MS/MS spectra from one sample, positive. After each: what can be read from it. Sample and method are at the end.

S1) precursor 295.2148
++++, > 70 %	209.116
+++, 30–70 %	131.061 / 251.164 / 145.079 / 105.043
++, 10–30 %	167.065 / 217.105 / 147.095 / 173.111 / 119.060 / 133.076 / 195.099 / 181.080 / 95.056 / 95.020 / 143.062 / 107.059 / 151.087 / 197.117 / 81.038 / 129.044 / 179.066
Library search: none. No formula scored well. Small ions: 133.076 C8H9N2+, 129.044 C8H5N2+, 119.060 C7H7N2+. tR 3.9 min.

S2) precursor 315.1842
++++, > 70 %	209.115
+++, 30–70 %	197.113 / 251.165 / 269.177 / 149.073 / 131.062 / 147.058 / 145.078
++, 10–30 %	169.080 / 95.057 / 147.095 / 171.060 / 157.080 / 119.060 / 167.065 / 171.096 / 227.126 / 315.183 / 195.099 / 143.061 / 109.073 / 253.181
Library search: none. No formula scored well. Small ions: 119.060 C7H7N2+. tR 3.9 min.

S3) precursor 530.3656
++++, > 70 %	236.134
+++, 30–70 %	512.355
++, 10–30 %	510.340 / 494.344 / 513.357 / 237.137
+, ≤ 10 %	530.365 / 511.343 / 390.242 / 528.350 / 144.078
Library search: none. No formula scored well. Neutral losses: H2O to 512.355, 2 H2O to 494.344. tR 3.9 min.

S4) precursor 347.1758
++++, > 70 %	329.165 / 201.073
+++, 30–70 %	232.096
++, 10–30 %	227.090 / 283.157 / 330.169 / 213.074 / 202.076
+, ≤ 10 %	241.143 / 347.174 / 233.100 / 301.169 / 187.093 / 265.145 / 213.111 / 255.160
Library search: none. Formula candidates: C14H27N4O4S+ 0.11. Neutral losses: H2O to 329.165. tR 3.9 min.

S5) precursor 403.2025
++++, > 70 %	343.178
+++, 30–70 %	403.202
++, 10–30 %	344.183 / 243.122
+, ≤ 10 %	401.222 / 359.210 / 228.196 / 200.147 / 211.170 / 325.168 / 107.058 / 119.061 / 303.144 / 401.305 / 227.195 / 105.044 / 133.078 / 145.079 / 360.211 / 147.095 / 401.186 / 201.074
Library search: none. No formula scored well. Small ions: 119.061 C7H7N2+, 105.044 C6H5N2+. tR 3.9 min.

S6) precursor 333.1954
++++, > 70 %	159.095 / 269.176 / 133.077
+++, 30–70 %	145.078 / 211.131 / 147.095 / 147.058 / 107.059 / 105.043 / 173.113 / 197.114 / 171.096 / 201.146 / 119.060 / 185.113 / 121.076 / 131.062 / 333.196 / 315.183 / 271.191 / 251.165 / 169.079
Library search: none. No formula scored well. Neutral losses: H2O to 315.183. Small ions: 121.076 C7H9N2+, 119.060 C7H7N2+. tR 3.9 min.

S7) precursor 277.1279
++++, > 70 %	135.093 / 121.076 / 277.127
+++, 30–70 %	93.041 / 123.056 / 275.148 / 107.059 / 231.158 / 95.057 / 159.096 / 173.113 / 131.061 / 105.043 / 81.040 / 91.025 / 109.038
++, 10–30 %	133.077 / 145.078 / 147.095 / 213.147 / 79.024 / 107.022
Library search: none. No formula scored well. Small ions: 123.056 C6H7N2O+, 121.076 C7H9N2+. tR 3.9 min.

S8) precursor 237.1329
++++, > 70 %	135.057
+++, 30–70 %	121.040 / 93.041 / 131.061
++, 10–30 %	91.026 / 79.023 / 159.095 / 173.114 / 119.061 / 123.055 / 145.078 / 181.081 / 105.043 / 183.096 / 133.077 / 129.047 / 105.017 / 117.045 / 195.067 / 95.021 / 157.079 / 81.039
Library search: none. No formula scored well. Small ions: 117.045 C7H5N2+. tR 3.9 min.

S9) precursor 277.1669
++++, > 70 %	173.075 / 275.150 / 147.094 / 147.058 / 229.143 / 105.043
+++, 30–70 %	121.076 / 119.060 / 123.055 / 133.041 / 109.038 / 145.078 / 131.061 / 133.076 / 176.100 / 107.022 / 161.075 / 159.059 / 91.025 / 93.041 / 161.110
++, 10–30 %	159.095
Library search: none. No formula scored well. Small ions: 133.076 C8H9N2+, 131.061 C8H7N2+, 121.076 C7H9N2+, 119.060 C7H7N2+. tR 4.0 min.

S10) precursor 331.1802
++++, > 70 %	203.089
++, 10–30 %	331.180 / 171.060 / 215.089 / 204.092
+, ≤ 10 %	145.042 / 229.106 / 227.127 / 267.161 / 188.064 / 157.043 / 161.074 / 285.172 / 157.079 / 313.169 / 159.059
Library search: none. Formula candidates: C14H27N4O3S+ 0.11. tR 4.0 min.

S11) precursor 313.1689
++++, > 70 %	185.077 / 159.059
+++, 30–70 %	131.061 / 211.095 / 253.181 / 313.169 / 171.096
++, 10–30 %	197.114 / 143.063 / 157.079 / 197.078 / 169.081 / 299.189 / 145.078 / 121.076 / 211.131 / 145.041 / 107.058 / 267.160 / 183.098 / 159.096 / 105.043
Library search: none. No formula scored well. Small ions: 121.076 C7H9N2+. tR 4.0 min.

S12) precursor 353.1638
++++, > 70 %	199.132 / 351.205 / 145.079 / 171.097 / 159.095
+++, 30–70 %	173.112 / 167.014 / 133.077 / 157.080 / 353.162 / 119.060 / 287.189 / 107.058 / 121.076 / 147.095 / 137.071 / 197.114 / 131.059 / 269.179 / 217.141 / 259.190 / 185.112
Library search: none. No formula scored well. Small ions: 137.071 C7H9N2O+, 121.076 C7H9N2+, 119.060 C7H7N2+. tR 4.0 min.

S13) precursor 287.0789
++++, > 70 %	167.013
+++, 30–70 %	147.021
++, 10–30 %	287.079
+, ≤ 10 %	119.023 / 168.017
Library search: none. Formula candidates: C11H16N2O5P+ 0.31. tR 4.0 min.

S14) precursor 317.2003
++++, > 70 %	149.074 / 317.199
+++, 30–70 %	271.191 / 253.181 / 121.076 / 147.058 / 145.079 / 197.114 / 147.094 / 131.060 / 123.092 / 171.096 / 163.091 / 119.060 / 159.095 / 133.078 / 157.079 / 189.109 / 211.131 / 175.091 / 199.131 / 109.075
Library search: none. No formula scored well. Small ions: 131.060 C8H7N2+, 123.092 C7H11N2+, 121.076 C7H9N2+, 119.060 C7H7N2+. tR 4.1 min.

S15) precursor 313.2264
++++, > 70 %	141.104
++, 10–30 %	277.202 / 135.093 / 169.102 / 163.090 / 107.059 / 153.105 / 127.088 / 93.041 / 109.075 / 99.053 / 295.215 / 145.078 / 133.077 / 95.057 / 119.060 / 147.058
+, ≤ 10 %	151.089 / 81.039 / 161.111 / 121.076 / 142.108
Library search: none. No formula scored well. Neutral losses: H2O to 295.215. Small ions: 169.102 C13H13+, 121.076 C7H9N2+, 119.060 C7H7N2+, 109.075 C6H9N2+. tR 4.1 min.

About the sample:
Organism: Cortinarius collinitus
Mass spectrometer: impact HD
Sample: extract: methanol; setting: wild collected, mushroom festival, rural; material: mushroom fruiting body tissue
Title: Mount Pisgah Mushrooms 2019 Samples
Accession: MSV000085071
